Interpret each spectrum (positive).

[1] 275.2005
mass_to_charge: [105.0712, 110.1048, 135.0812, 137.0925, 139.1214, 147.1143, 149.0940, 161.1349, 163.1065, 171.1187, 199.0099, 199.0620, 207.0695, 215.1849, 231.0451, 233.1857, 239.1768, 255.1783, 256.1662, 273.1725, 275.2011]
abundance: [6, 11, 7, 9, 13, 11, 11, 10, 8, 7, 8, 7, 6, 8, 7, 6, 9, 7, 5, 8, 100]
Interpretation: Ion formula probably C18H27O2+. A better scan would help confirm this. Observed at 4.0 min.

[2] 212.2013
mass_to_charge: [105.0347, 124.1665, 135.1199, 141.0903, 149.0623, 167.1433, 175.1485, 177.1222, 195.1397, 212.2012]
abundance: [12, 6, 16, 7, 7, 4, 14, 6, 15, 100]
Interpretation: Ion formula probably C13H26NO+. A better scan would help confirm this. Observed at 4.0 min.

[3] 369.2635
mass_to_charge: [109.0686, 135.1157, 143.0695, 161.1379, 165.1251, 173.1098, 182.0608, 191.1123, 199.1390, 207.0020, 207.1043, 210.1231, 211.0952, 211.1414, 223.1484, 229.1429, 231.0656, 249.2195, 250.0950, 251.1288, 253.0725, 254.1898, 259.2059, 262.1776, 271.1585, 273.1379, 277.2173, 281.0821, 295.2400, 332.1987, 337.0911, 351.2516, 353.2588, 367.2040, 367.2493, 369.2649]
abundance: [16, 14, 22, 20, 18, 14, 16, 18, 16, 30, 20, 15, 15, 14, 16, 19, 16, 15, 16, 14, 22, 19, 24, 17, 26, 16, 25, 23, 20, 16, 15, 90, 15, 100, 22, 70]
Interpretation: Ion formula probably C21H37O5+. A better scan would help confirm this. Some main peaks are unassigned, so the spectrum may be mixed. Observed at 4.0 min.

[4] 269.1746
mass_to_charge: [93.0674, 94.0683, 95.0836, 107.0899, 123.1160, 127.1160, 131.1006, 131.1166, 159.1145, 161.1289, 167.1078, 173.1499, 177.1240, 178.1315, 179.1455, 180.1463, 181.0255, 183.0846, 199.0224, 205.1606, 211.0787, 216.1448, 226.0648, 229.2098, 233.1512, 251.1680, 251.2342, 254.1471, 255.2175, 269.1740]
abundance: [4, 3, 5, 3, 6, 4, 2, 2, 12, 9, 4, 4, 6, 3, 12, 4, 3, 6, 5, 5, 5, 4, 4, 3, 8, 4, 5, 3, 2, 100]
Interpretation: The ion is C15H25O4+. Observed at 4.0 min.

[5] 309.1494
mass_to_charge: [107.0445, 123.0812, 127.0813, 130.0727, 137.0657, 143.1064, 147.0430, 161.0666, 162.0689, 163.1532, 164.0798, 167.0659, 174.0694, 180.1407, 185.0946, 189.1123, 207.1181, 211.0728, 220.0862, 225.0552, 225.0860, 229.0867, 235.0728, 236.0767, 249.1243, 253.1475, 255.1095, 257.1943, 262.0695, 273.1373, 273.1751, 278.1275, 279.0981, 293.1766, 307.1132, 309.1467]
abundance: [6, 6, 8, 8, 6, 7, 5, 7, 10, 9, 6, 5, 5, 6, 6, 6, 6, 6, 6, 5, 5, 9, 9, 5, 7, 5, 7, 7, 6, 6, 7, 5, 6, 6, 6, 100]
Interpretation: Ion formula probably C20H21O3+. Possibly formed in the source. Observed at 3.9 min.

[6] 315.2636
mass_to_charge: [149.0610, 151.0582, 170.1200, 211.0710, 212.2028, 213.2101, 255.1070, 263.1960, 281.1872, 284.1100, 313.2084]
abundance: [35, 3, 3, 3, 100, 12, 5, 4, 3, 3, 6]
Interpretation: The ion is C17H35N2O3+. A better scan would help confirm this. Observed at 4.0 min.

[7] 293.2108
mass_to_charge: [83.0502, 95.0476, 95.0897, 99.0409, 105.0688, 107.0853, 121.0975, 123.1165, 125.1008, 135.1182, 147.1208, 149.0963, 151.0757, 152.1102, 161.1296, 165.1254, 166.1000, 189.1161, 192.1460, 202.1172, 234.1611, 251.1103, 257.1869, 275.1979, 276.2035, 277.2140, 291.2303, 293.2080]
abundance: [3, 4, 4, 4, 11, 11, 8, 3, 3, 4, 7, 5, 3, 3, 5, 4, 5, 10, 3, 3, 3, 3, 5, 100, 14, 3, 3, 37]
assignment: [null, null, null, null, "C8H9+ loss of C10H20O3", "C8H11+ loss of C10H18O3", null, null, null, null, null, "C10H13O+ loss of C8H16O2", null, null, null, null, null, null, null, null, null, null, null, "C18H27O2+ loss of H2O", null, null, null, "C18H29O3+ precursor"]
Interpretation: C18H29O3+; most likely C18H28O3 as [M+H]+. No structure assigned. Observed at 4.0 min.

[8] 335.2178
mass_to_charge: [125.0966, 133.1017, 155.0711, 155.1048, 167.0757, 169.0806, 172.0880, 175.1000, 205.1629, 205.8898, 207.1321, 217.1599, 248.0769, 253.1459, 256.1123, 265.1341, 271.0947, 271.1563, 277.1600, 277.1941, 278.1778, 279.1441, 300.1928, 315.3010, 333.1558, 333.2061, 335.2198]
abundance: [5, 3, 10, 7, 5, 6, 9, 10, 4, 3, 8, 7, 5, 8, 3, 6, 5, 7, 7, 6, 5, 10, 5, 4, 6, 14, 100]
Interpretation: Ion formula probably C18H32NaO4+. Another ion of the same compound would help confirm this. Observed at 3.9 min.

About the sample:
Sample origin: Homo sapiens
Instrument: maXis
Preparation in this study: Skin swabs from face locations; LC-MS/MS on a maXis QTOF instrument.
Material: facial skin swab
Time: day 1, 24 hours after first use
Treatment: Colgate facial cleanser
Title: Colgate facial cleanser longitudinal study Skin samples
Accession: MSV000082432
